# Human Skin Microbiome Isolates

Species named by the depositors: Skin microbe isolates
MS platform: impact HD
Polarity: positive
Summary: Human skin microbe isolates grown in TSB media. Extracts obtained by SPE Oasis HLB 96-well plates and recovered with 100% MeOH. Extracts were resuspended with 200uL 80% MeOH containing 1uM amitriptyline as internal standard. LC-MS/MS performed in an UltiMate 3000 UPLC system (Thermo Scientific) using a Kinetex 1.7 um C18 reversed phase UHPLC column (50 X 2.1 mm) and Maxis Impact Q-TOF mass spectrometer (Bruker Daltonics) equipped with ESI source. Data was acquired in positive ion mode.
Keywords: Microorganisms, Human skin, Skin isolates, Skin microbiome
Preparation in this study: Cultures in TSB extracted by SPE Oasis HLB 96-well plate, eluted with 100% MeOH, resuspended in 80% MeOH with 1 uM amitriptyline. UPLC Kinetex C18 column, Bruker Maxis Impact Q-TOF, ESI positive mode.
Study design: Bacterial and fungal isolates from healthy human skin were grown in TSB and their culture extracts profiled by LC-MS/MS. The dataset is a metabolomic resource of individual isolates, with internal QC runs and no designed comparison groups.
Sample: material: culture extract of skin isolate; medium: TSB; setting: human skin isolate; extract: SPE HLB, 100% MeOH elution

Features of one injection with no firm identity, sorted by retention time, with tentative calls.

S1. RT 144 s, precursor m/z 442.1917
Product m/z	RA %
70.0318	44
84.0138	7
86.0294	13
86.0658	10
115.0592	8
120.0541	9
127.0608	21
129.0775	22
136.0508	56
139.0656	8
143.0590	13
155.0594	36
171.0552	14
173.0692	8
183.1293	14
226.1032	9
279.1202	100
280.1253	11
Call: No formula scored well. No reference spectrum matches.

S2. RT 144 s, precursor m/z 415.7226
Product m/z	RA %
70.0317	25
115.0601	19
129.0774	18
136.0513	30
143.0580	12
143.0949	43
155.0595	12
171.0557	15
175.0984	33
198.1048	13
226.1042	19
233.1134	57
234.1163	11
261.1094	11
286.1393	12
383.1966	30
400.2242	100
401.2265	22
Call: No formula scored well. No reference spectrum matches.

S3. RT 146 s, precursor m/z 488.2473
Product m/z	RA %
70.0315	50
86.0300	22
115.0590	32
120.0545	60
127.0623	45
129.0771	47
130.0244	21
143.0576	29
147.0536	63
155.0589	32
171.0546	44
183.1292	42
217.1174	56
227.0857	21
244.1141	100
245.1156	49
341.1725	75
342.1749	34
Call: No formula scored well. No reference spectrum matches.

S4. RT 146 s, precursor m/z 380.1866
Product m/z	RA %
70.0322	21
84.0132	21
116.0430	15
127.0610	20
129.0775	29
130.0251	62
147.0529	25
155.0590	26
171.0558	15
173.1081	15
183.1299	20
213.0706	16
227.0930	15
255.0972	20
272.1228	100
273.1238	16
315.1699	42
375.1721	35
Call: No formula scored well. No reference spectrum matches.

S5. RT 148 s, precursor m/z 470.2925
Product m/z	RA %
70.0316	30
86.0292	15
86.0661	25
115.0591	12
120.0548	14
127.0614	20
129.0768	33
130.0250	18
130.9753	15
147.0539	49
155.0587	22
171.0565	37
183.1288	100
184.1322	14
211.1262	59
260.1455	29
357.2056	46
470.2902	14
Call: No formula scored well. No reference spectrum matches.

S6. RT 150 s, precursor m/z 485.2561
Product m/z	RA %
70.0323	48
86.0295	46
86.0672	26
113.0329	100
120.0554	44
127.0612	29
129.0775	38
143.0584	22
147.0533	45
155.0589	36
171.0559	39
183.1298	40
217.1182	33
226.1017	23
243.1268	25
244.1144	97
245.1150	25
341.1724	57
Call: Low-mass fragments fit 120.0554 C6H6N3+. No formula scored well. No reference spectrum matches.

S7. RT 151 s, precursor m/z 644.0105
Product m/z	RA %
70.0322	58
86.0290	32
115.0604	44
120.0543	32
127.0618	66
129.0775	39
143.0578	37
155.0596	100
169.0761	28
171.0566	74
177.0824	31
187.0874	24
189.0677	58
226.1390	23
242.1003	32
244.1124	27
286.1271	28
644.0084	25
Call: No formula scored well. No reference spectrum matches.

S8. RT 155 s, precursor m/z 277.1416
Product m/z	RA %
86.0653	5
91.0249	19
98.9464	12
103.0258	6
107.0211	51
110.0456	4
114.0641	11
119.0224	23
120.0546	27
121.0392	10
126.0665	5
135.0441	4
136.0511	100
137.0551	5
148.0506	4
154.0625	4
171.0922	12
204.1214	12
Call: Low-mass fragments fit 171.0922 C11H11N2+. No formula scored well. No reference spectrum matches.

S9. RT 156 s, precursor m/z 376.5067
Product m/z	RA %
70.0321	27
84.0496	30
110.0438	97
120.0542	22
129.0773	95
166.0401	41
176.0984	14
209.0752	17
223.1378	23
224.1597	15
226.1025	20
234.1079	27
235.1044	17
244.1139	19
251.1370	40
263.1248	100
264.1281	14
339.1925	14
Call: Likely inorganic or metal-containing ion. This scan alone may not settle the call.

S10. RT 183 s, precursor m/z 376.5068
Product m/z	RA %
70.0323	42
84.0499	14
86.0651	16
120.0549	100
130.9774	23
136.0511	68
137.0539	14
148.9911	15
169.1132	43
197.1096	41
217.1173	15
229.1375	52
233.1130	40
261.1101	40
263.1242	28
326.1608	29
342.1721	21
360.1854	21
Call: Likely inorganic or metal-containing ion. This scan alone may not settle the call.

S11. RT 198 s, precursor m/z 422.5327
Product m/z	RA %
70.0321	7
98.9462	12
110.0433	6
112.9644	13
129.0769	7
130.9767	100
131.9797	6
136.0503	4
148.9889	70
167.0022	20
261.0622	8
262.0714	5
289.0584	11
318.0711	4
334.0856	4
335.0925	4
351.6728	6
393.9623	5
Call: Likely inorganic or metal-containing ion.

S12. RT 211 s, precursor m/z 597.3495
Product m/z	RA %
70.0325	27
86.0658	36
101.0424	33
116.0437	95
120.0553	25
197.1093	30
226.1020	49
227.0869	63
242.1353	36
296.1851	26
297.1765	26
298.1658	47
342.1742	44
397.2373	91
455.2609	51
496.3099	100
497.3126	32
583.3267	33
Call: Low-mass fragments fit 120.0553 C6H6N3+. No formula scored well. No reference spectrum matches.

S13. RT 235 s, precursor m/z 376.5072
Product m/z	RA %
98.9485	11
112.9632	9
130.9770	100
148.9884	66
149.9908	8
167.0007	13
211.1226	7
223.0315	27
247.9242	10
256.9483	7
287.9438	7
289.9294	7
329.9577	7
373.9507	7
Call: Likely inorganic or metal-containing ion.

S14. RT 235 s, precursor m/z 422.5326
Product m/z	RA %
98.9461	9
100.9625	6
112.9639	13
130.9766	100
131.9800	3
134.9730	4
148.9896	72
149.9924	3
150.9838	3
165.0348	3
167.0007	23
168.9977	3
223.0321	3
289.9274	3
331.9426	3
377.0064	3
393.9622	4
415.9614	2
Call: Likely inorganic or metal-containing ion.

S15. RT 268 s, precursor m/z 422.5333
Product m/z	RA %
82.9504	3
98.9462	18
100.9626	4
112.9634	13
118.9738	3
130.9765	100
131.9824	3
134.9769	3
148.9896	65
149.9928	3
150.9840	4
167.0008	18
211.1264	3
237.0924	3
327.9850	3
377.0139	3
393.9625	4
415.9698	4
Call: Likely inorganic or metal-containing ion.

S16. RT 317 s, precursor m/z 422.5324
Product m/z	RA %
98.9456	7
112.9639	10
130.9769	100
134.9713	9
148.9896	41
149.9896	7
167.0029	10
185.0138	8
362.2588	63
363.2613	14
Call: Likely inorganic or metal-containing ion. This scan alone may not settle the call.

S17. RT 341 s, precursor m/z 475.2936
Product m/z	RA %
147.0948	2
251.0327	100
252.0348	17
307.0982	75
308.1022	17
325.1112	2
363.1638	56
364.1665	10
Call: Best ion formula, uncertain: C26H35N8O+. This ion alone may not settle the call. Much of the strong signal is not assigned to this ion.

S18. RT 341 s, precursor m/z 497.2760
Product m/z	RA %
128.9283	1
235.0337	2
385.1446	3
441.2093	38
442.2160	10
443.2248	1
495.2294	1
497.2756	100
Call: Best ion formula, uncertain: C26H34N8NaO+. This scan alone may not settle the call.

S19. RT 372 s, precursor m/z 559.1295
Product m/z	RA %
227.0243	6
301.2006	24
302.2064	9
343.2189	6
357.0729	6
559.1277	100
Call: Best ion formula, uncertain: C26H25ClN6NaO3S+. This scan alone may not settle the call.

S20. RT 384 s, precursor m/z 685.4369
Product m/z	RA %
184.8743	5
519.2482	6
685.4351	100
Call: Ion formula C42H63NaO4P+; adduct and structure open. This ion alone may not settle the call.

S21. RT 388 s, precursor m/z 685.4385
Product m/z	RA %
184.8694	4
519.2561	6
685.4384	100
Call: Ion formula C42H63NaO4P+; adduct and structure open. This ion alone may not settle the call.

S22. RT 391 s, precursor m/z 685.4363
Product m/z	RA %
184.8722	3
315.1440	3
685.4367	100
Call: Best ion formula, uncertain: C42H63NaO4P+. This scan alone may not settle the call.

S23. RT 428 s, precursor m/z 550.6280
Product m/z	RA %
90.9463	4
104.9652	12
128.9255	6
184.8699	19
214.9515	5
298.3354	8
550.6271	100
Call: Likely inorganic or metal-containing ion.

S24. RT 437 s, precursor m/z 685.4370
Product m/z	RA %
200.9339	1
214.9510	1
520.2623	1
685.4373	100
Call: Best ion formula, uncertain: C37H67O7P2+. This scan alone may not settle the call.
Peaks:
200.9339 C2H3O7P2+
214.9510 C3H5O7P2+
685.4373 C37H67O7P2+ (precursor)

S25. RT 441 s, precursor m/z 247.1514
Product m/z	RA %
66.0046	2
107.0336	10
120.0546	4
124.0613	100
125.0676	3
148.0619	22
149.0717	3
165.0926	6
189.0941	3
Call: No formula scored well. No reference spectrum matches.
